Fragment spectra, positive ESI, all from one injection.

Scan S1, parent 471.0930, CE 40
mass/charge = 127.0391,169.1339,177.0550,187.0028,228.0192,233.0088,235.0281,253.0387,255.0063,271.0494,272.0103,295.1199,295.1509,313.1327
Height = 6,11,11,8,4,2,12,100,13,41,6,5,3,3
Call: Ranked ion formulas (unconfirmed): C16H19N6O9S+ (score 0.12, explains 92%). By mass alone: 169.1339 C9H17N2O+, 127.0391 C6H7O3+.

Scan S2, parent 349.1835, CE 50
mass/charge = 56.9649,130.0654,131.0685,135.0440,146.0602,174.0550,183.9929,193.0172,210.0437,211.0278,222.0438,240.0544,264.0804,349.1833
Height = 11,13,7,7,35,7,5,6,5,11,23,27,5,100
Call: Ion formula C14H30NaO8+; adduct and structure open. Another ion of the same compound would help confirm this. Some main peaks are unassigned, so the spectrum may be mixed.

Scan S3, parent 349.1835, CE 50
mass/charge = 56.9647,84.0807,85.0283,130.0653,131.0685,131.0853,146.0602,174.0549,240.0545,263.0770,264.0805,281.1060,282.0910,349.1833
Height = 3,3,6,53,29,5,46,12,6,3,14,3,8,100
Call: Ion formula C14H30NaO8+; adduct and structure open. Another ion of the same compound would help confirm this. Some main peaks are unassigned, so the spectrum may be mixed.

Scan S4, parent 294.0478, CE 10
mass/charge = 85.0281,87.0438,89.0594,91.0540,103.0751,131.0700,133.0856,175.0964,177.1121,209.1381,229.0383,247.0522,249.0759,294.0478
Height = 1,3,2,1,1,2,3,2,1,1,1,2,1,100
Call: By mass alone: 131.0700 C6H11O3+, 103.0751 C5H11O2+, 91.0540 C7H7+, 89.0594 C4H9O2+, 87.0438 C4H7O2+.

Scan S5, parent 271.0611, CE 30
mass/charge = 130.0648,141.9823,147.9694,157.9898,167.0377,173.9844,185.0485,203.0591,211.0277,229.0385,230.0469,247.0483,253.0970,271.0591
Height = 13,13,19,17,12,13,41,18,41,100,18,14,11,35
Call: No confident match or formula.

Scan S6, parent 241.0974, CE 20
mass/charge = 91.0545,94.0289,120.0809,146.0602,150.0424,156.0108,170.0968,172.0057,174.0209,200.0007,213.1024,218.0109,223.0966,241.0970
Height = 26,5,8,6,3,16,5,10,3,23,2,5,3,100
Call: C14H13N2O2+; most likely C14H12N2O2 as [M+H]+. No structure assigned.

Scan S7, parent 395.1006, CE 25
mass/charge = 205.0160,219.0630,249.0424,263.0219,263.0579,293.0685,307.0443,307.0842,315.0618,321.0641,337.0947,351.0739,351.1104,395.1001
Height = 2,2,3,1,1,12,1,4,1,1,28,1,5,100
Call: Likely iron adduct ion: FeC14H27O9+. A better scan would help confirm this.

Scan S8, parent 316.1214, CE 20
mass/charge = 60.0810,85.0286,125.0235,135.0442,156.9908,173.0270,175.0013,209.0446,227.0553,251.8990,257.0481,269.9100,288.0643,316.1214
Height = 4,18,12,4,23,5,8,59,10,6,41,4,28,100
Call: C14H22NO5S+; most likely C14H22NO5S as [M]+. No structure assigned. A better scan would help confirm this.
Candidates for C14H22NO5S [M]+, with the chance of each: CSCc1ccc(C(=O)OC(CC(=O)O)C[N+](C)(C)C)o1 (in silico) 0.15; something else 0.85

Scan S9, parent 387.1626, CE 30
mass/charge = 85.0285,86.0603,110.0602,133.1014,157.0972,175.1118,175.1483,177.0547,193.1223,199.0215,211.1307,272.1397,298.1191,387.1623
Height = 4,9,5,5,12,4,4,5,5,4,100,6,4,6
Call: C16H28NaO9+; most likely C16H28O9 as [M+Na]+. No structure assigned.

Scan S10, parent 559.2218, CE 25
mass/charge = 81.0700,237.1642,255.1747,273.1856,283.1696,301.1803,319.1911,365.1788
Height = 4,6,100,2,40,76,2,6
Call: Ranked ion formulas (unconfirmed): C20H40NaO16+ (score 0.30, explains 100%).

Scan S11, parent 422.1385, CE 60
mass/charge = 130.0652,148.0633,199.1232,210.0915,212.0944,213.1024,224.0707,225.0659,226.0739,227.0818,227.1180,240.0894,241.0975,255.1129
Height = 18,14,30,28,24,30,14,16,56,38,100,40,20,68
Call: Main product ions: 255.1129 C15H15N2O2+, 227.1180 C14H15N2O+, 227.0818 C13H11N2O2+. C19H24N3O6S+; most likely C19H23N3O6S as [M+H]+. No structure assigned.

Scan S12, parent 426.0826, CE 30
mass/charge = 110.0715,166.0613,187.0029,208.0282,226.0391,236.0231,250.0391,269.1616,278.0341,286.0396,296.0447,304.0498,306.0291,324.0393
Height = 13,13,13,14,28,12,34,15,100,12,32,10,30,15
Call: By mass alone: 110.0715 C5H8N3+.

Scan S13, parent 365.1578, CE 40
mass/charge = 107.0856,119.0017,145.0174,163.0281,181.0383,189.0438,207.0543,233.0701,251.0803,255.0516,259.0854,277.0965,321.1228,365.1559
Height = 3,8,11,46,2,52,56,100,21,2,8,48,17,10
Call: Ion formula C14H30KO8+; adduct and structure open. Another ion of the same compound would help confirm this. Some main peaks are unassigned, so the spectrum may be mixed.

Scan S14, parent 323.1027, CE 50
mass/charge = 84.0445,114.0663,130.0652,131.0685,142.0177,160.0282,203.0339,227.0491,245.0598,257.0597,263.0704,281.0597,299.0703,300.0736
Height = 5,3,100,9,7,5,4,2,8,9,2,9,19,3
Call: Ranked ion formulas (unconfirmed): C18H15N2O4+ (score 0.25, explains 50%). By mass alone: 130.0652 C9H8N+.

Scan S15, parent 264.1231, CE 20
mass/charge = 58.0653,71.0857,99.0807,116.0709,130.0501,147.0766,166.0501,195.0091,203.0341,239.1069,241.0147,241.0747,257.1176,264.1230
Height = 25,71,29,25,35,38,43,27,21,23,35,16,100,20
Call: By mass alone: 130.0501 C5H8NO3+, 116.0709 C5H10NO2+, 99.0807 C6H11O+, 71.0857 C5H11+, 58.0653 C3H8N+.

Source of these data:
Species named by the depositors: Homo sapiens
Data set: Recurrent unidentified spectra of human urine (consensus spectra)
